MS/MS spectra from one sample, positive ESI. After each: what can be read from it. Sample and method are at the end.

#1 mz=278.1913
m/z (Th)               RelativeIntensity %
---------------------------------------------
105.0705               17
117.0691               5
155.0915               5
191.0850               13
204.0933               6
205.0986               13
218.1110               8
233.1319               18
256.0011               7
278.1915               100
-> Ion formula C20H24N+; adduct and structure open. Elutes at 5.6 min.

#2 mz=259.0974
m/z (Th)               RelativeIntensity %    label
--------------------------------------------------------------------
121.0640               21
137.0625               5
149.0603               100                    C9H9O2+
150.0655               6
165.0546               23                     C9H9O3+ (C6H6O lost)
214.0921               5
223.0456               4
226.0585               6
259.0981               77                     C15H15O4+ precursor
-> Ion formula C15H15O4+; adduct and structure open. A better scan would help confirm this. Estimated probability 0.95. Elutes at 5.7 min.
Possible structures for C15H14O4 [M+H]+ (probability): O-Desmethylangolensin, CC(C(=O)c1ccc(O)cc1O)c1ccc(O)cc1 17%; Ononetin, COc1ccc(CC(=O)c2ccc(O)cc2O)cc1 4%; other 79%

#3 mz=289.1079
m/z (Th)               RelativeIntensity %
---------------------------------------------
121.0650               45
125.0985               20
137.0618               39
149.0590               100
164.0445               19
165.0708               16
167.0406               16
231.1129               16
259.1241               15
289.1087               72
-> Ion formula probably C16H17O5+. Elutes at 5.8 min.

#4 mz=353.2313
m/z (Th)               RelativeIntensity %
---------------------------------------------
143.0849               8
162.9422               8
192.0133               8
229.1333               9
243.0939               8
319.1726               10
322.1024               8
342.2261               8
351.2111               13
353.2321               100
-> Ion formula probably C20H33O5+. A better scan would help confirm this. Elutes at 5.9 min.

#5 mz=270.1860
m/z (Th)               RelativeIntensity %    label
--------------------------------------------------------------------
146.0950               10
161.1206               7
174.9966               6
176.0569               7
176.1452               100                    C12H18N+ (C6H6O lost)
177.1480               7
217.1957               7
223.1213               9
253.2524               8
270.1861               42                     C18H24NO+ precursor
-> Ion formula probably C18H24NO+. Estimated probability 0.81. Elutes at 5.9 min.

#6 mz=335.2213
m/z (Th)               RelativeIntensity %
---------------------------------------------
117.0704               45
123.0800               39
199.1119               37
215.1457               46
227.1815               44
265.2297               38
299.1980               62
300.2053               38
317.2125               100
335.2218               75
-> Ion formula C20H31O4+; adduct and structure open. Some main peaks are unassigned, so the spectrum may be mixed. Elutes at 6.0 min.

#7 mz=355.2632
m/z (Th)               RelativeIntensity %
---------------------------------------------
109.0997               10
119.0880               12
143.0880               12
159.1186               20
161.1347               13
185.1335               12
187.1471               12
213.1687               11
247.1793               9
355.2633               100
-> Ion formula C24H35O2+; adduct and structure open. Elutes at 6.0 min.

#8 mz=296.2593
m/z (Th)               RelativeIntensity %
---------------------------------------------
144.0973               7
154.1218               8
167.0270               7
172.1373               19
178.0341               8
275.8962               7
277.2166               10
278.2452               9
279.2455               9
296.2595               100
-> Ion formula probably C18H34NO2+. Elutes at 6.0 min.

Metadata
Organism: Mus musculus
Instrument: maXis
Sample: treatment: saline, Streptococcus; material: colon
Project: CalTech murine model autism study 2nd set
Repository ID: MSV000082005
